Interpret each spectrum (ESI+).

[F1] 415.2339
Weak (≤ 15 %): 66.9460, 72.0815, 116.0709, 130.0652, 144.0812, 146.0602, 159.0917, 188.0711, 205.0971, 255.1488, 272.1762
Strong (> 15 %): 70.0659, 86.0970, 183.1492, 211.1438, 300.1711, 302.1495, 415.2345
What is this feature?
Fragments with one fitting formula: 159.0917 C10H11N2+, 144.0812 C10H10N+, 130.0652 C9H8N+, 116.0709 C5H10NO2+, 86.0970 C5H12N+. Often a marker: 86.0970 (leucine or isoleucine immonium); isomers are possible. Observed at 2.4 min.

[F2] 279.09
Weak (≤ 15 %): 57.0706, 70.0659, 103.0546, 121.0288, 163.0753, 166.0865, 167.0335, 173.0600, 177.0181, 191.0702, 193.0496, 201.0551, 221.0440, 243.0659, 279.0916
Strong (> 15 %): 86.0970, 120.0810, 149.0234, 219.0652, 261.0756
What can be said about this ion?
Fragments with one fitting formula: 120.0810 C8H10N+, 86.0970 C5H12N+. Often a marker: 120.0810 (phenylalanine immonium), 86.0970 (leucine or isoleucine immonium); isomers are possible. Observed at 2.4 min.

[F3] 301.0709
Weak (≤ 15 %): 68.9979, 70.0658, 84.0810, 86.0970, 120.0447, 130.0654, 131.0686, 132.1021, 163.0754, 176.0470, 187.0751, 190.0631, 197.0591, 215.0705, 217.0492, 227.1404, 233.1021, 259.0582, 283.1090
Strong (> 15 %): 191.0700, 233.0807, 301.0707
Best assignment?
Fragments with one fitting formula: 132.1021 C6H14NO2+, 130.0654 C9H8N+, 86.0970 C5H12N+. Often a marker: 86.0970 (leucine or isoleucine immonium); isomers are possible. Observed at 2.6 min.

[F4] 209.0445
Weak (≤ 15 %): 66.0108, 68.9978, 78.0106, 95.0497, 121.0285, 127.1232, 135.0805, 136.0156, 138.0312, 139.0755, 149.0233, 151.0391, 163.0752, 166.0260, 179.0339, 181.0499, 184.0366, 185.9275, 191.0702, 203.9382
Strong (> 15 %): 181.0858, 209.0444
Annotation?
Fragments with one fitting formula: 149.0233 C8H5O3+. Observed at 2.6 min.

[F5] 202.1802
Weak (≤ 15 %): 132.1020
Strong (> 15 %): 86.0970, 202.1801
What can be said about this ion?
Fragments with one fitting formula: 132.1020 C6H14NO2+, 86.0970 C5H12N+. Often a marker: 86.0970 (leucine or isoleucine immonium); isomers are possible. Observed at 2.6 min.

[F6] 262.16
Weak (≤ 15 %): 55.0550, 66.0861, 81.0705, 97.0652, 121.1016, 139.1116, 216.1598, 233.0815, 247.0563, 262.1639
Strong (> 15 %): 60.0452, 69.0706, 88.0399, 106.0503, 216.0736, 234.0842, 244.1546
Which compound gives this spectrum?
Fragments with one fitting formula: 139.1116 C9H15O+, 88.0399 C3H6NO2+. Observed at 2.6 min.

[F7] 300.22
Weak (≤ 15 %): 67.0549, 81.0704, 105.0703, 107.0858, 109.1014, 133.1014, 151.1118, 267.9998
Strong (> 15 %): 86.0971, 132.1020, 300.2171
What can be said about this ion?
Fragments with one fitting formula: 109.1014 C8H13+. Observed at 2.8 min.

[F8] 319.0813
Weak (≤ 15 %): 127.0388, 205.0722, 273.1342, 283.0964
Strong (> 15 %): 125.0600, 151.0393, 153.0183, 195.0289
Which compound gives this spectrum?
Fragments with one fitting formula: 125.0600 C7H9O2+. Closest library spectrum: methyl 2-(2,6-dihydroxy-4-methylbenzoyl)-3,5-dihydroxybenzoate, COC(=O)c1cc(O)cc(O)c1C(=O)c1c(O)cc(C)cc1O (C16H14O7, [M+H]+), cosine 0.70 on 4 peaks; too weak to name it. Observed at 2.8 min.

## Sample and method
Source: Penicillium glabrum
Instrument: Q Exactive Plus
Preparation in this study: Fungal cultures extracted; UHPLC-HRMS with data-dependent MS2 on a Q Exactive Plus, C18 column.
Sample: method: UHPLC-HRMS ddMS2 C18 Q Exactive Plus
Title: environmental fungi dataset 01
MassIVE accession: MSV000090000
